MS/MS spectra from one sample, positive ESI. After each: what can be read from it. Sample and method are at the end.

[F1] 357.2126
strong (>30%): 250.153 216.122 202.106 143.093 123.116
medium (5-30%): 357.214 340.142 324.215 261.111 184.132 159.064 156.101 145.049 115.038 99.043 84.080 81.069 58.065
Fragments with one fitting formula: 156.101 C8H14NO2+, 145.049 C6H9O4+, 123.116 C9H15+, 115.038 C5H7O3+, 99.043 C5H7O2+, 84.080 C5H10N+, 81.069 C6H9+, 58.065 C3H8N+. Often a marker: 84.080 (lysine or pipecolate immonium); isomers are possible. Elutes at 4.7 min.

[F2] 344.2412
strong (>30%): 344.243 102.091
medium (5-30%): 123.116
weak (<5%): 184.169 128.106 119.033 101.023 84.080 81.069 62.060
Candidate ion formulas, none certain: C18H34NO5+ (score 0.89, explains 81%). If right, neutral C18H33NO5, [M+H]+. Under C18H34NO5+: peaks explained: 123.116 C9H15+, 102.091 C5H12NO+, 81.069 C6H9+, 62.060 C2H8NO+. Elutes at 4.8 min.

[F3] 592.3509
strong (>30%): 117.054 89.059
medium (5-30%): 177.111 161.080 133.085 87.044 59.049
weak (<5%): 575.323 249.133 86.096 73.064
[M+NH4]+ of C25H50O14, probably COC(=O)COCCOCCOCCOCCOCCOCCOCCOCCOCCOCCOCCO. Class: Carboxylic acids and derivatives. Elutes at 4.8 min.
Annotated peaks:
59.049 = C3H7O+
87.044 = C4H7O2+
89.059 = C4H9O2+ (piece *CCOCCO)
117.054 = C5H9O3+
133.085 = C6H13O3+ (piece *CCOCCOCCO)
161.080 = C7H13O4+
177.111 = C8H17O4+ (piece *CCOCCOCCOCCO)
Structure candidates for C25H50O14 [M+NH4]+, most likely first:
COC(=O)COCCOCCOCCOCCOCCOCCOCCOCCOCCOCCOCCO (0.73)
something else (0.27)

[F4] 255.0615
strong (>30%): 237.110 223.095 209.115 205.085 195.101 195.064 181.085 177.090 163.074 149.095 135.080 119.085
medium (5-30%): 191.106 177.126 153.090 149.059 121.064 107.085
C10H16KO5+; most likely C10H16O5 as [M+K]+. No structure assigned. This ion alone may not settle the call. Elutes at 5.0 min.
Annotated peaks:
107.085 = C8H11+
119.085 = C9H11+
121.064 = C8H9O+
135.080 = C9H11O+
149.059 = C9H9O2+
153.090 = C9H13O2+
163.074 = C10H11O2+
181.085 = C10H13O3+

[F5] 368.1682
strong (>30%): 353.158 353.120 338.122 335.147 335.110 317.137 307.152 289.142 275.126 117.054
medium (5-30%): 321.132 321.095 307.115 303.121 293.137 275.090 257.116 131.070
Tentative composition C18H26NO7+. Elutes at 5.1 min.
Annotated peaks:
117.054 = C5H9O3+
131.070 = C6H11O3+
257.116 = C16H17O3+
275.090 = C15H15O5+
275.126 = C16H19O4+
289.142 = C17H21O4+
293.137 = C16H21O5+
303.121 = C17H19O5+
307.115 = C16H19O6+
307.152 = C17H23O5+
321.132 = C17H21O6+
338.122 = C16H20NO7+

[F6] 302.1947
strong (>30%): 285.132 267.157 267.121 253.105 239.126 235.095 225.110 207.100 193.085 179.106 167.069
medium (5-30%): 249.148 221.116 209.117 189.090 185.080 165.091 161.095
Tentative composition C15H28NO5+. Elutes at 5.5 min.
Annotated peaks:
161.095 = C11H13O+
165.091 = C10H13O2+
185.080 = C9H13O4+
189.090 = C12H13O2+
207.100 = C12H15O3+
209.117 = C12H17O3+
221.116 = C13H17O3+
225.110 = C12H17O4+
239.126 = C13H19O4+
249.148 = C15H21O3+
267.157 = C15H23O4+

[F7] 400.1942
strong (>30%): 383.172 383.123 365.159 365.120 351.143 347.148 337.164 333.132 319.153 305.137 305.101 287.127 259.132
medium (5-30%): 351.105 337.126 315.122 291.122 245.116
C19H30NO8+; most likely C19H26O8 as [M+NH4]+. No structure assigned. Elutes at 5.6 min.

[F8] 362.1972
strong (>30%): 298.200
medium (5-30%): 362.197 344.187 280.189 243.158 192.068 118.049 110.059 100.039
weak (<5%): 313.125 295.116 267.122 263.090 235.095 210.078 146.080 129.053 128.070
Mass differences fit H2O to 344.187. Candidate ion formulas, none certain: C17H32NO5S+ (score 0.86, explains 75%). If right, neutral C17H31NO5S, [M+H]+. Under C17H32NO5S+: main product ions: 344.187 C17H30NO4S+, 298.200 C16H28NO4+, 280.189 C16H26NO3+, 243.158 C13H23O4+, 210.078 C7H16NO4S+, 192.068 C7H14NO3S+, 128.070 C6H10NO2+, 118.049 C4H8NO3+, 110.059 C6H8NO+, 100.039 C4H6NO2+. Elutes at 5.9 min.

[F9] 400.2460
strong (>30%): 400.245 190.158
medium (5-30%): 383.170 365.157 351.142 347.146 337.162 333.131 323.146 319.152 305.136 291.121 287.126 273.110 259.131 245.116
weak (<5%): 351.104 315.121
Candidate ion formulas, none certain: C24H34NO4+ (score 0.23, explains 38%). Elutes at 6.0 min.

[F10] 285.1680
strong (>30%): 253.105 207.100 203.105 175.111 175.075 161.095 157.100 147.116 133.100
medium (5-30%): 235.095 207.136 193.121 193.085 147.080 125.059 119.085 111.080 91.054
C15H25O5+; most likely C15H24O5 as [M+H]+. No structure assigned. Elutes at 6.3 min.
Annotated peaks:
91.054 = C7H7+
111.080 = C7H11O+
119.085 = C9H11+
125.059 = C7H9O2+
133.100 = C10H13+
147.080 = C10H11O+
147.116 = C11H15+
157.100 = C12H13+
175.111 = C12H15O+
193.121 = C12H17O2+
203.105 = C13H15O2+
207.100 = C12H15O3+
207.136 = C13H19O2+

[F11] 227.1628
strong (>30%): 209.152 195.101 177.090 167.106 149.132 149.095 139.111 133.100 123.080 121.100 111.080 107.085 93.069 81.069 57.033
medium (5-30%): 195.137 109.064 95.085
C13H23O3+; most likely C13H22O3 as [M+H]+. No structure assigned. Elutes at 6.3 min.
Annotated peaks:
57.033 = C3H5O+
81.069 = C6H9+
93.069 = C7H9+
95.085 = C7H11+
107.085 = C8H11+
109.064 = C7H9O+
111.080 = C7H11O+
121.100 = C9H13+
123.080 = C8H11O+
133.100 = C10H13+
139.111 = C9H15O+
149.095 = C10H13O+
149.132 = C11H17+
167.106 = C10H15O2+
195.137 = C12H19O2+
209.152 = C13H21O2+

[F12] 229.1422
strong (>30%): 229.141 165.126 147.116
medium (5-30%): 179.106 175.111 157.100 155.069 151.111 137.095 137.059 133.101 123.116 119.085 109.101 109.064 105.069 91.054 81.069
Likely the lipid FA 12:2;O2 (C12H20O4, [M+H]+). Elutes at 6.4 min.
Annotated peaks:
81.069 = C6H9+
91.054 = C7H7+
105.069 = C8H9+
109.064 = C7H9O+
109.101 = C8H13+
119.085 = C9H11+
123.116 = C9H15+
133.101 = C10H13+
137.095 = C9H13O+
147.116 = C11H15+
151.111 = C10H15O+
155.069 = C8H11O3+
157.100 = C12H13+
165.126 = C11H17O+
175.111 = C12H15O+
179.106 = C11H15O2+
229.141 = C12H21O4+ precursor

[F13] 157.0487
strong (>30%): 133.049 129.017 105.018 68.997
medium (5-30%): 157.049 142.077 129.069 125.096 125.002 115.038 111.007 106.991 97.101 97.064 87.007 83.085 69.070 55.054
The ion is C7H9O4+. Elutes at 6.4 min.
Annotated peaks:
55.054 = C4H7+
68.997 = C3HO2+
69.070 = C5H9+
87.007 = C3H3O3+
105.018 = C3H5O4+
111.007 = C5H3O3+
115.038 = C5H7O3+
129.017 = C5H5O4+
157.049 = C7H9O4+ precursor

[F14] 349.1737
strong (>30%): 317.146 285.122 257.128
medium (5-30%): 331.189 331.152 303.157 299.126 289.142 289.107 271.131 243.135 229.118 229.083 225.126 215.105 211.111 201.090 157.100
Tentative composition C18H25N2O5+. Elutes at 6.5 min.
Annotated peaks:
157.100 = C12H13+
201.090 = C13H13O2+
211.111 = C15H15O+
215.105 = C14H15O2+
225.126 = C16H17O+
257.128 = C15H17N2O2+
271.131 = C17H19O3+
285.122 = C16H17N2O3+
289.142 = C17H21O4+

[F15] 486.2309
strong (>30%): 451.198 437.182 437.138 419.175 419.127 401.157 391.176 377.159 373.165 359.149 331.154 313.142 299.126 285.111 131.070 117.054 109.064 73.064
The ion is C23H36NO10+. Elutes at 6.7 min.

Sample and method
Listed for the study as a whole: environmental samples, Synechococcus
MS platform: Q Exactive Plus
Preparation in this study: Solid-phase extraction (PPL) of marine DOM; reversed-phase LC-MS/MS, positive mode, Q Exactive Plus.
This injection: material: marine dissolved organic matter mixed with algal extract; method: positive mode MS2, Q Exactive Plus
Study: DOM Inter-Laboratory-LCMS-2021-Lab030
